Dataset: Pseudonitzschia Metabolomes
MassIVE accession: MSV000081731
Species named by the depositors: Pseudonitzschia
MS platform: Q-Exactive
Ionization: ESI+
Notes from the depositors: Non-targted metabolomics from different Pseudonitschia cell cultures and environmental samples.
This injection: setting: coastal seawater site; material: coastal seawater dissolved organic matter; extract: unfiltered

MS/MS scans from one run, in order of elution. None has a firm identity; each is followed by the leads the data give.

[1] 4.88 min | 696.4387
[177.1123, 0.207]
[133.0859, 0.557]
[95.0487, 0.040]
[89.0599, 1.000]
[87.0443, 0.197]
Fragments with one fitting formula: 89.0599 C4H9O2+, 87.0443 C4H7O2+. Often a marker: 89.0599 (polyethylene glycol unit); isomers are possible.

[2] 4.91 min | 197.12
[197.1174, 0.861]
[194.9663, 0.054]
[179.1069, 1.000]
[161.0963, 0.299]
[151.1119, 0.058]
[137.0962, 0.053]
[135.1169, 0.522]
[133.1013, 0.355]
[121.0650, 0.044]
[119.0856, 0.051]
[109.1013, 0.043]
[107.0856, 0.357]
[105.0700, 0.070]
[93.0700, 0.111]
Unknown.

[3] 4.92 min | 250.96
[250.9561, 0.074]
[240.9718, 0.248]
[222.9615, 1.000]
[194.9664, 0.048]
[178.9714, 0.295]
Reads as inorganic or metal-containing ion. Confidence 0.80.

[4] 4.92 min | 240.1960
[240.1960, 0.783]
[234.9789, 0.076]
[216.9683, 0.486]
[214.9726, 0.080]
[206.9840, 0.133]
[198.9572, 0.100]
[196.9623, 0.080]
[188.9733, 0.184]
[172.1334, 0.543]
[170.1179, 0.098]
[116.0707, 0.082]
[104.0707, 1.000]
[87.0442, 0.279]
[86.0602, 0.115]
Fragments with one fitting formula: 170.1179 C9H16NO2+, 116.0707 C5H10NO2+, 104.0707 C4H10NO2+, 87.0442 C4H7O2+, 86.0602 C4H8NO+.

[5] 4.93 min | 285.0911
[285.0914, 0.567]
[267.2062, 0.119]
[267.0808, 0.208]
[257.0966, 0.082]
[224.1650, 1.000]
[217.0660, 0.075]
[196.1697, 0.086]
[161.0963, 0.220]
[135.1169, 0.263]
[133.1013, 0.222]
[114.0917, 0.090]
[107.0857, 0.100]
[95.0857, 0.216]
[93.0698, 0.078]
Fragments with one fitting formula: 135.1169 C10H15+, 133.1013 C10H13+, 114.0917 C6H12NO+, 107.0857 C8H11+, 95.0857 C7H11+, 93.0698 C7H9+.

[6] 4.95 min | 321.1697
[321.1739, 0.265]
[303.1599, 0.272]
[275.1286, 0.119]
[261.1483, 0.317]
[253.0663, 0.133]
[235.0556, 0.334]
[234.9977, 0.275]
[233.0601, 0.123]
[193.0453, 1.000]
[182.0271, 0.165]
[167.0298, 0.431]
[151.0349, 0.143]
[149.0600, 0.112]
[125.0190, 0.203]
No annotation.

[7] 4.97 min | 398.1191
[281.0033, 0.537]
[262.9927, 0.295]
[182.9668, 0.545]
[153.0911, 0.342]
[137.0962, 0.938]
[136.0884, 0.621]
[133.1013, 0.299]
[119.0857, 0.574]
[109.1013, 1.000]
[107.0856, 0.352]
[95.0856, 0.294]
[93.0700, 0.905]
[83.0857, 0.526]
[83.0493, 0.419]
Fragments with one fitting formula: 137.0962 C9H13O+, 133.1013 C10H13+, 119.0857 C9H11+, 109.1013 C8H13+, 107.0856 C8H11+, 95.0856 C7H11+, 93.0700 C7H9+, 83.0857 C6H11+, 83.0493 C5H7O+.

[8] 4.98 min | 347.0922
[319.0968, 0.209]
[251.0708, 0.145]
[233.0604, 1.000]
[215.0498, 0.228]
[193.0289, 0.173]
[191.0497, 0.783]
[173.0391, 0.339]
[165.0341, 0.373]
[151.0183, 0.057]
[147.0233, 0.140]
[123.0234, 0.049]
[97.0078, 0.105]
No annotation.

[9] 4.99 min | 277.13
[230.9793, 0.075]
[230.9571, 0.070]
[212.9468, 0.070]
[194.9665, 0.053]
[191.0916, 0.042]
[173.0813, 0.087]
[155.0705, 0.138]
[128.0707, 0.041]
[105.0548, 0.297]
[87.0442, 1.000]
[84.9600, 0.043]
Fragments with one fitting formula: 155.0705 C8H11O3+, 105.0548 C4H9O3+, 87.0442 C4H7O2+.

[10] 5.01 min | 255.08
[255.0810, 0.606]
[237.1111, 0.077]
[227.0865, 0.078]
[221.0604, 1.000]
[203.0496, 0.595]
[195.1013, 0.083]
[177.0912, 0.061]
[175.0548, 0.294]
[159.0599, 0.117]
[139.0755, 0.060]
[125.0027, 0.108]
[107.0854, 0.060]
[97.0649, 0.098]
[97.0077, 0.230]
Likely calcium adduct ion: CaC13H15N2O+. Confidence 0.61.

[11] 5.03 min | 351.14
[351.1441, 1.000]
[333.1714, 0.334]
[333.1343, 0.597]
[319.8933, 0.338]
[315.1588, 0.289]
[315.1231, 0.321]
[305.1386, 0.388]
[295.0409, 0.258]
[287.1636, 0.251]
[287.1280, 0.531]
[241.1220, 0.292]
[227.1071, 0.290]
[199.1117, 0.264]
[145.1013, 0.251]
Fragments with one fitting formula: 145.1013 C11H13+.

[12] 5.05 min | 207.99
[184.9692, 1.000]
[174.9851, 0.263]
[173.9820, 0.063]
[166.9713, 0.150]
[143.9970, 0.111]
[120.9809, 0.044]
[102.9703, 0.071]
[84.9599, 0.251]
Reads as inorganic or metal-containing ion. Confidence 0.80.

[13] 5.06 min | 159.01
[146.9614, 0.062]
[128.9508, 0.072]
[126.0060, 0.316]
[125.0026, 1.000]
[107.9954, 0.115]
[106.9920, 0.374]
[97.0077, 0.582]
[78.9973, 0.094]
Likely calcium adduct ion: CaC6H5N3+. Confidence 0.62.

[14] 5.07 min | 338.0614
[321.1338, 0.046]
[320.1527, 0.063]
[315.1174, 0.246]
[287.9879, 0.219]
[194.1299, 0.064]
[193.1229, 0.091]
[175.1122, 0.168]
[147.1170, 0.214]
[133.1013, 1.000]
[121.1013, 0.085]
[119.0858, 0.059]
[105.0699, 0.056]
Fragments with one fitting formula: 133.1013 C10H13+, 121.1013 C9H13+, 119.0858 C9H11+, 105.0699 C8H9+.

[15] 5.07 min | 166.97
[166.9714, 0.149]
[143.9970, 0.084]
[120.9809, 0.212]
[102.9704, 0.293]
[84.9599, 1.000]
Reads as inorganic or metal-containing ion. Confidence 0.80.

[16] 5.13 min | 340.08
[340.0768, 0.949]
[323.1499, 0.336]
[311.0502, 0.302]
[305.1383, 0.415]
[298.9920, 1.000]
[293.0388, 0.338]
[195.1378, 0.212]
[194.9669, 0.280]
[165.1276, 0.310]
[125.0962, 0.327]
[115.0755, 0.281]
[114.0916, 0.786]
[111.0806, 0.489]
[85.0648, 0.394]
Fragments with one fitting formula: 125.0962 C8H13O+, 115.0755 C6H11O2+, 114.0916 C6H12NO+, 111.0806 C7H11O+, 85.0648 C5H9O+.

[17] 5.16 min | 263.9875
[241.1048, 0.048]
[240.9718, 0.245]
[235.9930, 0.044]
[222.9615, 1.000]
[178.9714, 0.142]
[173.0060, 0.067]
Reads as inorganic or metal-containing ion. Confidence 0.80.

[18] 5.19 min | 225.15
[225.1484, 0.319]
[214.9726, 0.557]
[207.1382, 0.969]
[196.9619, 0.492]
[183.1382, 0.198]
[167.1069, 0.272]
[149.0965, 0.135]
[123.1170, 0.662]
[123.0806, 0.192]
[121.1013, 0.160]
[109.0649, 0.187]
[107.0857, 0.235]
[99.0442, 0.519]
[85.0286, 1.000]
Fragments with one fitting formula: 149.0965 C10H13O+, 123.1170 C9H15+, 123.0806 C8H11O+, 121.1013 C9H13+, 109.0649 C7H9O+, 107.0857 C8H11+, 99.0442 C5H7O2+, 85.0286 C4H5O2+.

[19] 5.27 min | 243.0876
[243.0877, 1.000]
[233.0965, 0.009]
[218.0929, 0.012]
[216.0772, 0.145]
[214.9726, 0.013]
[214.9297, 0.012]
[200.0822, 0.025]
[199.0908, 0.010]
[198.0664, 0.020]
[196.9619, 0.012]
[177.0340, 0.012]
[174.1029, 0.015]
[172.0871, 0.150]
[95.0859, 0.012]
Fragments with one fitting formula: 172.0871 C10H10N3+, 95.0859 C7H11+. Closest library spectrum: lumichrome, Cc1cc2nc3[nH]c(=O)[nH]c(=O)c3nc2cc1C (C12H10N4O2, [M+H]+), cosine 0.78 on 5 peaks; too weak to name it.

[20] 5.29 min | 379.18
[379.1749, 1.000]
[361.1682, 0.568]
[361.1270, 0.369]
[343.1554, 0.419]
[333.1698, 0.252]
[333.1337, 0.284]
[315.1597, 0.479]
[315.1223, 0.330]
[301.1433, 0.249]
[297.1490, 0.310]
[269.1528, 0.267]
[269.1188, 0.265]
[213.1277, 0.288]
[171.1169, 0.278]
Likely calcium adduct ion: CaC16H34NO4Cl+. Confidence 0.55.

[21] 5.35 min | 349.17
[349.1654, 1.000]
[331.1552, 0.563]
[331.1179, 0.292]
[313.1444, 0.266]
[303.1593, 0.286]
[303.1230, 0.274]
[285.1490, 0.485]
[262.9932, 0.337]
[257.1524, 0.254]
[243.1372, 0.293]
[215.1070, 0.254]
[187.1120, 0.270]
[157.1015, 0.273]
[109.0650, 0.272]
Likely calcium adduct ion: CaC15H32NO3Cl+. Confidence 0.56.

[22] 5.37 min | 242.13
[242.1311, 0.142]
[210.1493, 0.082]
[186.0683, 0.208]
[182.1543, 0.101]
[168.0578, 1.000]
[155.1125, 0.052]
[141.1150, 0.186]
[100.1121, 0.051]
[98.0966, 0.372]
Fragments with one fitting formula: 100.1121 C6H14N+, 98.0966 C6H12N+.

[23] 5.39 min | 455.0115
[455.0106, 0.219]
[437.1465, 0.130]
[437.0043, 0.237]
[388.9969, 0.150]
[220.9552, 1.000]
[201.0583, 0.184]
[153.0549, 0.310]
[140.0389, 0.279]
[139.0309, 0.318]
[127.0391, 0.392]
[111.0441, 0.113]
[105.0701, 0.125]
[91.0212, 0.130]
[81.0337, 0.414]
Fragments with one fitting formula: 153.0549 C8H9O3+, 127.0391 C6H7O3+, 105.0701 C8H9+, 81.0337 C5H5O+.

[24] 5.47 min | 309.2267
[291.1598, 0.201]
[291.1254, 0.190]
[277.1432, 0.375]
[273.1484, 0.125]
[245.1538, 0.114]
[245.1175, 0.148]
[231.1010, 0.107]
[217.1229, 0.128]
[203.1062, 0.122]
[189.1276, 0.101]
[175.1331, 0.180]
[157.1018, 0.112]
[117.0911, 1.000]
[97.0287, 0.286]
Fragments with one fitting formula: 117.0911 C6H13O2+, 97.0287 C5H5O2+.

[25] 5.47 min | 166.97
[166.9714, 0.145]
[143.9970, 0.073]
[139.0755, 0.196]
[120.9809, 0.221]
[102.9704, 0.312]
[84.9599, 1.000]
Reads as inorganic or metal-containing ion. Confidence 0.80.

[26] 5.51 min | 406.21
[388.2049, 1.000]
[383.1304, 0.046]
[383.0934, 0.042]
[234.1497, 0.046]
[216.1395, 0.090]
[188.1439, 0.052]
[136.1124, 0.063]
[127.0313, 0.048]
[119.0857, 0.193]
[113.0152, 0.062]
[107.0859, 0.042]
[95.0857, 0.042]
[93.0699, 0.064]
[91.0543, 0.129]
Fragments with one fitting formula: 136.1124 C9H14N+, 119.0857 C9H11+, 93.0699 C7H9+, 91.0543 C7H7+.

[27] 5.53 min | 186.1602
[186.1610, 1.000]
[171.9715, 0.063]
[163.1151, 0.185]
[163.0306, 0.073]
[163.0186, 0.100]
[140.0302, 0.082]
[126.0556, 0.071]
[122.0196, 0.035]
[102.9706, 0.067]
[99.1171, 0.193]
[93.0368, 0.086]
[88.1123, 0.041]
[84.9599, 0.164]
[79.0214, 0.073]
Fragments with one fitting formula: 99.1171 C7H15+, 88.1123 C5H14N+.

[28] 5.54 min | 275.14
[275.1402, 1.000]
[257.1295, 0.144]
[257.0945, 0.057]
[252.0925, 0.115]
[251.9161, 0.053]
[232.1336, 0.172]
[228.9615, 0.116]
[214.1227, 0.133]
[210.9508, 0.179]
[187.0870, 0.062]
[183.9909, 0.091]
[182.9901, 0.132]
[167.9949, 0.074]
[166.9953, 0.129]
Likely calcium adduct ion: CaC11H25NO4+. Confidence 0.50.

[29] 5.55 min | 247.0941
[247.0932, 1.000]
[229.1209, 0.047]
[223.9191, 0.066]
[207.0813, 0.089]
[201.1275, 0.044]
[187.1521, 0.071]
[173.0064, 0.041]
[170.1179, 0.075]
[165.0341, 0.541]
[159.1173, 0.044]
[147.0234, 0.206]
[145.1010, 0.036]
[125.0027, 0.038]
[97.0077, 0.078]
Fragments with one fitting formula: 170.1179 C9H16NO2+, 145.1010 C11H13+.
